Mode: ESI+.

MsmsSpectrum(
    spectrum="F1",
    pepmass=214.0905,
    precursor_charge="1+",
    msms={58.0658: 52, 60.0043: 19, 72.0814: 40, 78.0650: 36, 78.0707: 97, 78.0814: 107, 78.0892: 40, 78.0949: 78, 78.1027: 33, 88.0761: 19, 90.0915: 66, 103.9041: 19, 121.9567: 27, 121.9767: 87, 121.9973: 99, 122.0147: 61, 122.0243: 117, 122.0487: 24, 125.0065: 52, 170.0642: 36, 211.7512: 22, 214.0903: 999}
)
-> Fragments with one fitting formula: 90.0915 C4H12NO+, 88.0761 C4H10NO+, 72.0814 C4H10N+, 58.0658 C3H8N+. Retention time: 1593 s.

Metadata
Sample origin: Mus musculus
Mass spectrometer: Thermo Q Exactive HF hybrid Orbitrap
This injection: material: cultured cells; treatment: DON (6-diazo-5-oxo-L-norleucine); chromatography: HILIC; SeQuant ZIC- pHILIC (150 x 2.1mm, 5um)
Data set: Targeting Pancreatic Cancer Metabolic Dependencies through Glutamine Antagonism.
